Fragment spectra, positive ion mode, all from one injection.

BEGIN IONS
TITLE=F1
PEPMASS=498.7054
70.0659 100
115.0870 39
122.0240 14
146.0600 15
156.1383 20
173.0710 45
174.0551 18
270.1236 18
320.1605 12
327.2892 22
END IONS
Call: By mass alone: 115.0870 C5H11N2O+, 70.0659 C4H8N+. Observed at 12.9 min.

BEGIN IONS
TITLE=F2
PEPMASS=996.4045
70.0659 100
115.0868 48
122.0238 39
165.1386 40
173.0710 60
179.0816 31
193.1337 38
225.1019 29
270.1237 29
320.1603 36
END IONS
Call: By mass alone: 165.1386 C10H17N2+, 115.0868 C5H11N2O+, 70.0659 C4H8N+. Observed at 12.9 min.

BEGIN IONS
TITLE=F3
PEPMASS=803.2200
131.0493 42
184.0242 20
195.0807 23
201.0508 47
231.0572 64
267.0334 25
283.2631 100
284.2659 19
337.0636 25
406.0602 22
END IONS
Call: Unassigned. Observed at 12.9 min.

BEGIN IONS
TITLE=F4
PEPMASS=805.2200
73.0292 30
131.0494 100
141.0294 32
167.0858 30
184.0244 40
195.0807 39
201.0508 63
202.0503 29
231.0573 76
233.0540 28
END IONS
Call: By mass alone: 141.0294 C5H5N2O3+, 73.0292 C3H5O2+. Observed at 13.0 min.

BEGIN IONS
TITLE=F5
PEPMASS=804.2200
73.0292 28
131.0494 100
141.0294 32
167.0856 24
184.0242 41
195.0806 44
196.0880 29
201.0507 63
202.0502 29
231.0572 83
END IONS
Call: By mass alone: 141.0294 C5H5N2O3+, 73.0292 C3H5O2+. Observed at 13.0 min.

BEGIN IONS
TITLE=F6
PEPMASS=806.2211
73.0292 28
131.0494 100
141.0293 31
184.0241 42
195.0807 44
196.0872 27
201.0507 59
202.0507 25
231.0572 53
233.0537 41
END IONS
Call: By mass alone: 141.0293 C5H5N2O3+, 73.0292 C3H5O2+. Observed at 13.1 min.

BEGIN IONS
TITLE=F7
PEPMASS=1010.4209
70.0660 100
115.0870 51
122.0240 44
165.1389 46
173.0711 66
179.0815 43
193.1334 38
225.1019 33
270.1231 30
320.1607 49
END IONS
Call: By mass alone: 165.1389 C10H17N2+, 115.0870 C5H11N2O+, 70.0660 C4H8N+. Observed at 13.2 min.

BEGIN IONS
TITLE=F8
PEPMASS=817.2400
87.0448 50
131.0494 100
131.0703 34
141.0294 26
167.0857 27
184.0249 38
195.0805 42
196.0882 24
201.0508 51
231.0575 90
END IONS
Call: By mass alone: 141.0294 C5H5N2O3+, 87.0448 C4H7O2+. Observed at 13.3 min.

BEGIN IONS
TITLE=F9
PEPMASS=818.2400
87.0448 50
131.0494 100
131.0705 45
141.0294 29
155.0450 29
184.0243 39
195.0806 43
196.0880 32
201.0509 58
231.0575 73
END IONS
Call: By mass alone: 141.0294 C5H5N2O3+, 131.0705 C6H11O3+, 87.0448 C4H7O2+. Observed at 13.3 min.

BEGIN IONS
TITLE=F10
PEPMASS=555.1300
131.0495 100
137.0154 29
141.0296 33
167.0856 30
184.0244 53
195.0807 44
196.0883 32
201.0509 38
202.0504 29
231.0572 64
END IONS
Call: By mass alone: 141.0296 C5H5N2O3+. Observed at 13.4 min.

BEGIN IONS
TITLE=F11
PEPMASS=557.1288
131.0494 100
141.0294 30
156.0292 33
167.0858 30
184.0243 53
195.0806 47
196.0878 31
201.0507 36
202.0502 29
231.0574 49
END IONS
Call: By mass alone: 141.0294 C5H5N2O3+. Observed at 13.4 min.

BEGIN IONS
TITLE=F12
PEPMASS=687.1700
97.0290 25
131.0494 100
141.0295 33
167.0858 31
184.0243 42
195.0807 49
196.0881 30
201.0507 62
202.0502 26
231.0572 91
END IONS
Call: By mass alone: 141.0295 C5H5N2O3+, 97.0290 C5H5O2+. Observed at 13.4 min.

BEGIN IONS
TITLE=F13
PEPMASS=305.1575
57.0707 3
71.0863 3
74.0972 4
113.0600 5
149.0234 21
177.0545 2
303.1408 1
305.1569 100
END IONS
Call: By mass alone: 113.0600 C6H9O2+, 74.0972 C4H12N+, 71.0863 C5H11+, 57.0707 C4H9+. Observed at 13.5 min.

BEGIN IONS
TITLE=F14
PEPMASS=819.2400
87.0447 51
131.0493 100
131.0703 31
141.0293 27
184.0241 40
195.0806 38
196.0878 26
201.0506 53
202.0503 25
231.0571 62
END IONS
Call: By mass alone: 141.0293 C5H5N2O3+, 87.0447 C4H7O2+. Observed at 13.5 min.

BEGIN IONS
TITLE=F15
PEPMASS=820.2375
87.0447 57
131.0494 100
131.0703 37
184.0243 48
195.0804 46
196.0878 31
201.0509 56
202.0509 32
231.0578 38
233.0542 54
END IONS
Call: By mass alone: 87.0447 C4H7O2+. Observed at 13.5 min.

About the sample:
Organism: Theonella swinhoei
Instrument: Q Exactive
Sample: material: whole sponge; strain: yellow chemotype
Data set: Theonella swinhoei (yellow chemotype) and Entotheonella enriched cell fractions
